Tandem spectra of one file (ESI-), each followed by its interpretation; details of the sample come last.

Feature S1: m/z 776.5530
++++ [above 50% of base peak]: m/z 326.270 [C19H36NO3-], 731.551
+++ [20-50%]: m/z 315.125 [C18H19O5-], 730.523
++ [5-20%]: m/z 143.032, 144.041, 179.054, 225.009, 225.227, 488.313 [C21H46NO11-], 568.488, 569.486 [C34H65O6-], 616.413 [C32H58NO10-], 693.451, 730.574, 733.566
Result: Best ion formula, uncertain: C41H78NO12-. tR 3.7 min. Energy setting: 20.

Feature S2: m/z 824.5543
++++ [above 50% of base peak]: m/z 277.216 [C18H29O2-], 279.233 [C18H31O2-], 764.531
+++ [20-50%]: m/z 278.220, 765.530
++ [5-20%]: m/z 280.240, 504.302, 766.539, 824.547 [precursor]
+ [below 5%]: m/z 168.040, 224.065, 277.113, 277.268, 505.300, 764.448, 822.545
Result: Ion formula C45H79NO10P-; adduct and structure open. Class: Glycerophospholipids. tR 3.8 min. Energy setting: 20.

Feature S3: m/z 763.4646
++++ [above 50% of base peak]: m/z 227.042, 277.215 [C18H29O2-]
+++ [20-50%]: m/z 505.257 [C24H42O9P-]
++ [5-20%]: m/z 171.068 [C8H11O4-], 205.202, 231.202, 231.221, 249.173 [C12H25O5-], 276.191, 276.220, 327.242, 404.165, 506.251, 507.277 [C24H44O9P-]
+ [below 5%]: m/z 152.991, 380.300, 506.289, 507.329
Result: Best ion formula, uncertain: C42H68O10P-. tR 3.3 min. Energy setting: 20.

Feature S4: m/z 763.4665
++++ [above 50% of base peak]: m/z 277.222, 505.260 [C24H42O9P-]
+++ [20-50%]: m/z 249.171 [C12H25O5-], 249.187 [C16H25O2-], 250.194, 275.209, 278.224, 506.262, 763.474
++ [5-20%]: m/z 231.211 [C17H27-], 235.082 [C9H15O7-], 277.200 [C14H29O5-], 507.282
+ [below 5%]: m/z 227.043, 245.041, 255.249, 277.318, 485.285, 508.262, 728.543
Result: Best ion formula, uncertain: C42H68O10P-. This scan alone may not settle the call. tR 3.2 min. Energy setting: 20.

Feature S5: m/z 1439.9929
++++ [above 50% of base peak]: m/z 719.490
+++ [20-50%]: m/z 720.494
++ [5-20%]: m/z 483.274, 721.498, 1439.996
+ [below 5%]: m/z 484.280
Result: Best ion formula, uncertain: C76H145O20P2-. This ion alone may not settle the call. Some main peaks are unassigned, so the spectrum may be mixed. tR 3.9 min. Energy setting: 20.

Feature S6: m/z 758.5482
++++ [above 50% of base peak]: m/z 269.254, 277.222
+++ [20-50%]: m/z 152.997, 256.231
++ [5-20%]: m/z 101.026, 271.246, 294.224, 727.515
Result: Ion formula C41H76NO11-; adduct and structure open. This scan alone may not settle the call. Some main peaks are unassigned, so the spectrum may be mixed. tR 3.8 min. Energy setting: 20.

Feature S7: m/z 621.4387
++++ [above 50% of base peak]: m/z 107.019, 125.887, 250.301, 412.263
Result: Ion formula C36H61O8-; adduct and structure open. This scan alone may not settle the call. Some main peaks are unassigned, so the spectrum may be mixed. tR 3.4 min. Energy setting: 20.

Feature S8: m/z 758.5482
++++ [above 50% of base peak]: m/z 712.532 [C40H74NO9- (loss of CH2O2)]
+++ [20-50%]: m/z 101.020, 293.229 [C22H29-], 713.571
++ [5-20%]: m/z 152.992, 240.910, 270.264, 277.205, 277.228, 278.220, 279.236 [C18H31O2-], 325.262, 532.454 [C30H62NO6-], 714.535, 751.875
Result: Ion formula C41H76NO11-; adduct and structure open. This scan alone may not settle the call. tR 3.8 min. Energy setting: 20.

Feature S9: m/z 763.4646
++++ [above 50% of base peak]: m/z 277.219 [C18H29O2-]
+++ [20-50%]: m/z 505.254 [C24H42O9P-]
++ [5-20%]: m/z 153.003 [C3H5O7-], 236.092, 275.196, 458.173, 460.794, 505.298, 674.640, 744.317
+ [below 5%]: m/z 152.992, 350.980, 496.114
Result: Best ion formula, uncertain: C42H68O10P-. tR 3.3 min. Energy setting: 20.

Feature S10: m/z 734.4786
++++ [above 50% of base peak]: m/z 277.218 [C18H29O2-]
+++ [20-50%]: m/z 278.222
++ [5-20%]: m/z 734.479 [precursor]
+ [below 5%]: m/z 233.230, 279.225
Result: Ion C41H69NO8P-, likely [M-H]- of C41H70NO8P; structure open. Class: Glycerophospholipids. tR 3.6 min. Energy setting: 20.
Chance of each structure for C41H70NO8P [M-H]-: CCC=CCC=CCC=CCCCCCCCC(=O)OCC(O)COP(=O)(O)OCCNC(=O)CCCCC=CCC=CCC=CCCCCC: 12%; none of these: 88%

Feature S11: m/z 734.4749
++++ [above 50% of base peak]: m/z 277.218 [C18H29O2-]
+++ [20-50%]: m/z 734.486 [precursor]
++ [5-20%]: m/z 152.993, 278.221, 474.274 [C27H41NO4P-]
+ [below 5%]: m/z 279.214
Result: Ion C41H69NO8P-, likely [M-H]- of C41H70NO8P; structure open. Class: Glycerophospholipids. tR 3.1 min. Energy setting: 20.
Chance of each structure for C41H70NO8P [M-H]-: CCC=CCC=CCC=CCCCCCCCC(=O)OCC(O)COP(=O)(O)OCCNC(=O)CCCCC=CCC=CCC=CCCCCC: 12%; none of these: 88%

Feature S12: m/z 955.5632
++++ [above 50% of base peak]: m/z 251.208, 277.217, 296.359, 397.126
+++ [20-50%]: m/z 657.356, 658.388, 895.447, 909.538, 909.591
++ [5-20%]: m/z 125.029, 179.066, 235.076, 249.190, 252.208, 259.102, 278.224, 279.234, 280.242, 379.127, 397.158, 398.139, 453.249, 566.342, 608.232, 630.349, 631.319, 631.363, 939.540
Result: Best ion formula, uncertain: C50H84O15P-. tR 3.5 min. Energy setting: 20.

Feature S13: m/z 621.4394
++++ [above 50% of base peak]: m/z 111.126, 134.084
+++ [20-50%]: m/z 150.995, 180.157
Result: Best ion formula, uncertain: C36H61O8-. This scan alone may not settle the call. tR 3.4 min. Energy setting: 20.

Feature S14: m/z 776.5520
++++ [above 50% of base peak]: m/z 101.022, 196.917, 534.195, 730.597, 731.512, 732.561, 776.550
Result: Best ion formula, uncertain: C41H78NO12-. This scan alone may not settle the call. tR 3.7 min. Energy setting: 20.

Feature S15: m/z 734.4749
++++ [above 50% of base peak]: m/z 277.218 [C18H29O2-]
++ [5-20%]: m/z 278.213 [C17H28NO2-], 734.482 [precursor]
+ [below 5%]: m/z 153.001, 278.234 [C14H32NO4-], 279.228, 400.229
Result: Likely the lipid PE 36:6 (C41H70NO8P, [M-H]-). tR 3.1 min. Energy setting: 20.

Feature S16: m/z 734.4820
++++ [above 50% of base peak]: m/z 277.218 [C18H29O2-]
+++ [20-50%]: m/z 734.482 [precursor]
++ [5-20%]: m/z 278.218
+ [below 5%]: m/z 152.993, 260.211
Result: Likely the lipid PE 36:6 (C41H70NO8P, [M-H]-). tR 3.1 min. Energy setting: 20.

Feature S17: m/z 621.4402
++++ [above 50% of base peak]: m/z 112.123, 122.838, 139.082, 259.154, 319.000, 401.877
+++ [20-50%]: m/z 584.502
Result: Best ion formula, uncertain: C36H61O8-. Some main peaks are unassigned, so the spectrum may be mixed. tR 3.5 min. Energy setting: 20.

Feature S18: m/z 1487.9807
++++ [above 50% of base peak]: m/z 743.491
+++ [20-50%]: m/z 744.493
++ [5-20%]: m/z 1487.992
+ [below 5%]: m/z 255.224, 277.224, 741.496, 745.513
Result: Ion formula C80H145O20P2-; adduct and structure open. This ion alone may not settle the call. Some main peaks are unassigned, so the spectrum may be mixed. tR 3.6 min. Energy setting: 20.

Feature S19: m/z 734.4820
++++ [above 50% of base peak]: m/z 277.219 [C18H29O2-]
+++ [20-50%]: m/z 278.218, 734.476 [precursor]
+ [below 5%]: m/z 152.995 [C3H6O5P-], 183.003, 277.157, 400.196, 721.562
Result: Ion C41H69NO8P-, likely [M-H]- of C41H70NO8P; structure open. Class: Glycerophospholipids. tR 3.1 min. Energy setting: 20.
Chance of each structure for C41H70NO8P [M-H]-: CCC=CCC=CCC=CCCCCCCCC(=O)OCC(O)COP(=O)(O)OCCNC(=O)CCCCC=CCC=CCC=CCCCCC: 12%; none of these: 88%

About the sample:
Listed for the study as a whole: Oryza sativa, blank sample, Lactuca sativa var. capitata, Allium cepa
Mass spectrometer: Waters Xevo G2 Q-Tof
Sample: growth med: soil (promix and vermiculite); organism: Valerianella locusta; tissue: leaf, stem
Title: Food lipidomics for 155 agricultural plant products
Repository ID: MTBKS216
